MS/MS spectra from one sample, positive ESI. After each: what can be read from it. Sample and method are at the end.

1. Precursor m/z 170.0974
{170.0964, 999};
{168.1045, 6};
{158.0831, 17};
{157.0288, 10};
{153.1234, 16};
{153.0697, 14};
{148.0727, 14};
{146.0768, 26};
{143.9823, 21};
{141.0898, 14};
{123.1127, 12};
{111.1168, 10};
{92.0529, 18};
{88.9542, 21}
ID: Neutral losses: NH3 to 153.0697. No formula scored well. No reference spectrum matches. Elutes at 322 s.

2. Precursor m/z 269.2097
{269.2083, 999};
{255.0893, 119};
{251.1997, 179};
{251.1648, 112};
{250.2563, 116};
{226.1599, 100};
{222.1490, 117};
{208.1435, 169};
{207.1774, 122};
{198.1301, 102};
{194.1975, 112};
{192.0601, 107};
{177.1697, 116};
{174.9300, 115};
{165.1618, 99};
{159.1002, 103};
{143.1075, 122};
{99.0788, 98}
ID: Neutral losses: H2O to 251.1997. No formula scored well. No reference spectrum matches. Elutes at 361 s.

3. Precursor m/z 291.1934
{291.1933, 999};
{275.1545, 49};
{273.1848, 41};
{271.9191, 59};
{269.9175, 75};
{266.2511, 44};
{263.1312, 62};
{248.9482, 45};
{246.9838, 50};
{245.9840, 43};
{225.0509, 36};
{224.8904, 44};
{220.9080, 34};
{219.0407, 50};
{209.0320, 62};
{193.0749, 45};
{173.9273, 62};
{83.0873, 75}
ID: Ion formula C16H28NaO3+; adduct and structure open. Another ion of the same compound would help confirm this. Elutes at 365 s.

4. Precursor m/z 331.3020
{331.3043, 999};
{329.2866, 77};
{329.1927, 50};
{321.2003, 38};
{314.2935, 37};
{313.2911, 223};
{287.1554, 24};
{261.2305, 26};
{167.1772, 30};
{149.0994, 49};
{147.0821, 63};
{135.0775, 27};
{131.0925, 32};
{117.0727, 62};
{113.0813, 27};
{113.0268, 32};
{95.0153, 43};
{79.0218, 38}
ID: Neutral losses: H2O to 313.2911. Candidate ion formulas, none certain: C23H39O+, score 0.63. Assuming C23H39O+: peaks explained: 313.2911 C23H37+, 147.0821 C10H11O+. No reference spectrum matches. Elutes at 355 s.

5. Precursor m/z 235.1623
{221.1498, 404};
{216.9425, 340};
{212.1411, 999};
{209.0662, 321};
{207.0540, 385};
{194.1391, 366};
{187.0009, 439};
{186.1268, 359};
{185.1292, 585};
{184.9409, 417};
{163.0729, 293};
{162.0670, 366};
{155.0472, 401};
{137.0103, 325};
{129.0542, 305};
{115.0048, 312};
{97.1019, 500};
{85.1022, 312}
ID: No formula scored well. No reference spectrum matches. Elutes at 340 s.

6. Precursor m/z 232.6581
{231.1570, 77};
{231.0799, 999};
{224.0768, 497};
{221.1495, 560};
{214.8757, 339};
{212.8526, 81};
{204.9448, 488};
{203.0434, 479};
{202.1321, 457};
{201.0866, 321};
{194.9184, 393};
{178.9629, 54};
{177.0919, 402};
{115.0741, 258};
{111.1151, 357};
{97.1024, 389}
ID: No formula scored well. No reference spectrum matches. Elutes at 320 s.

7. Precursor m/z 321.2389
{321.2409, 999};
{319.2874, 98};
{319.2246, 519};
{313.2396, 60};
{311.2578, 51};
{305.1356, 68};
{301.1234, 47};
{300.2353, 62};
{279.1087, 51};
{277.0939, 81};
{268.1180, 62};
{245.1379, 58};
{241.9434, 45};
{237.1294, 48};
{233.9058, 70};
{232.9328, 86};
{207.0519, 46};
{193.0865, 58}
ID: Tentative composition C18H34NaO3+. Another ion of the same compound would help confirm this. Elutes at 329 s.

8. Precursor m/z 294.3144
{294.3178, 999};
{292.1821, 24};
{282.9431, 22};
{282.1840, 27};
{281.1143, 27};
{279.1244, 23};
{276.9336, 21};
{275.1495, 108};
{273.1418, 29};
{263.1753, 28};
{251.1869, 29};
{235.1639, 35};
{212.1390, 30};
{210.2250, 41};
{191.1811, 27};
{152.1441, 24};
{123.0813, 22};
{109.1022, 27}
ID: Fragments with one fitting formula: 152.1441 C10H18N+, 109.1022 C8H13+. No formula scored well. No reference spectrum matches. Elutes at 380 s.

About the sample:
Mass spectrometer: maXis
Run type: blank
Method: C18 reverse phase, ESI positive, maXis
Project: Shiseido skin samples
